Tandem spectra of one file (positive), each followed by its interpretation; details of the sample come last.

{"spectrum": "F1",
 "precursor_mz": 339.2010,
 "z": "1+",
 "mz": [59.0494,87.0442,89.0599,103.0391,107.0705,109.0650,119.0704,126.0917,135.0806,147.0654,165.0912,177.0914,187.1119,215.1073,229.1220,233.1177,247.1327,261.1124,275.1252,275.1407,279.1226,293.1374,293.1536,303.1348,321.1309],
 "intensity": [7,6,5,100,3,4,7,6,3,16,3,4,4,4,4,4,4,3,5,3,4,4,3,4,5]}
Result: C15H31O8+; most likely C15H30O8 as [M+H]+. No structure assigned. Retention time: 13.8 min.
Peaks:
  m/z 59.0494 C3H7O+
  m/z 87.0442 C4H7O2+
  m/z 89.0599 C4H9O2+
  m/z 103.0391 C4H7O3+
  m/z 119.0704 C5H11O3+
  m/z 147.0654 C6H11O4+

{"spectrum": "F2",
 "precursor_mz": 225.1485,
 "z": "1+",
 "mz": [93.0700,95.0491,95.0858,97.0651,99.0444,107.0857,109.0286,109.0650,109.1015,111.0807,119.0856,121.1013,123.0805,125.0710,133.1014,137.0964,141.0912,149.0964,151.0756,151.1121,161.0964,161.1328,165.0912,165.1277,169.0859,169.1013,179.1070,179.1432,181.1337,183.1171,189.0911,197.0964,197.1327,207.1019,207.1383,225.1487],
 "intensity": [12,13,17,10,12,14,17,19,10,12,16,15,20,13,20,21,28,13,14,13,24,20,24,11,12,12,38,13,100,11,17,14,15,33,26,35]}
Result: C13H21O3+; most likely C13H20O3 as [M+H]+. No structure assigned. Retention time: 13.8 min.
Peaks:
  m/z 93.0700 C7H9+
  m/z 95.0491 C6H7O+
  m/z 95.0858 C7H11+
  m/z 97.0651 C6H9O+
  m/z 99.0444 C5H7O2+
  m/z 107.0857 C8H11+
  m/z 109.0286 C6H5O2+
  m/z 109.0650 C7H9O+
  m/z 109.1015 C8H13+
  m/z 111.0807 C7H11O+
  m/z 119.0856 C9H11+
  m/z 121.1013 C9H13+
  m/z 123.0805 C8H11O+
  m/z 133.1014 C10H13+ (C3H8O3 lost)
  m/z 137.0964 C9H13O+ (C4H8O2 lost)
  m/z 141.0912 C8H13O2+ (C5H8O lost)
  m/z 149.0964 C10H13O+ (C3H8O2 lost)
  m/z 151.0756 C9H11O2+ (C4H10O lost)
  m/z 151.1121 C10H15O+ (C3H6O2 lost)
  m/z 161.0964 C11H13O+ (C2H8O2 lost)
  m/z 161.1328 C12H17+ (CH2O2 + H2O lost)
  m/z 165.0912 C10H13O2+ (C3H8O lost)
  m/z 165.1277 C11H17O+ (C2H4O2 lost)
  m/z 169.0859 C9H13O3+ (C4H8 lost)
  m/z 179.1070 C11H15O2+ (C2H6O lost)
  m/z 179.1432 C12H19O+ (CH2O2 lost)
  m/z 207.1383 C13H19O2+ (H2O lost)
  m/z 225.1487 C13H21O3+ (precursor)

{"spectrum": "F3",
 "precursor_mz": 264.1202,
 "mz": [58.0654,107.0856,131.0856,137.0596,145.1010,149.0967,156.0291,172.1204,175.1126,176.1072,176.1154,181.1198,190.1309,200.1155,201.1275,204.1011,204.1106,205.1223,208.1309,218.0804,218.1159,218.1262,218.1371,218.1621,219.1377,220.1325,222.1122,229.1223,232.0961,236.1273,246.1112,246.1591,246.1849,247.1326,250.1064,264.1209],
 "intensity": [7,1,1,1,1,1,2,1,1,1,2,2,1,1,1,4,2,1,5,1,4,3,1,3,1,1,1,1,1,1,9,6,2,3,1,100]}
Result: Likely 3-oxo-C8-homoserine lactone, CCCCCC(=O)CC(=O)NC1CCOC1=O (C12H19NO4, [M+Na]+). Likely class: Carboxylic acids and derivatives. Retention time: 13.8 min.
Peaks:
  m/z 58.0654 C3H8N+
  m/z 107.0856 C8H11+
  m/z 131.0856 C10H11+
  m/z 137.0596 C8H9O2+
  m/z 145.1010 C11H13+
  m/z 149.0967 C10H13O+
  m/z 156.0291 C6H6NO4+
  m/z 175.1126 C12H15O+ (H4NNaO3 lost)
  m/z 176.1072 C11H14NO+ (CH5NaO3 lost)
  m/z 181.1198 C9H18NaO2+ (C3HNO2 lost)
  m/z 208.1309 C10H19NNaO2+ (C2O2 lost)
  m/z 218.1159 C11H17NNaO2+ (CH2O2 lost)
  m/z 222.1122 C12H16NO3+ (H3NaO lost)
  m/z 236.1273 C11H19NNaO3+ (CO lost)
  m/z 246.1112 C12H17NNaO3+ (H2O lost)
  m/z 250.1064 C11H17NNaO4+ (CH2 lost)
  m/z 264.1209 C12H19NNaO4+ (precursor)
Ranked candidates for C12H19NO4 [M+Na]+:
  82% 3-oxo-C8-homoserine lactone, CCCCCC(=O)CC(=O)NC1CCOC1=O
  18% other

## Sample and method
MS platform: Q Exactive HF
Sample: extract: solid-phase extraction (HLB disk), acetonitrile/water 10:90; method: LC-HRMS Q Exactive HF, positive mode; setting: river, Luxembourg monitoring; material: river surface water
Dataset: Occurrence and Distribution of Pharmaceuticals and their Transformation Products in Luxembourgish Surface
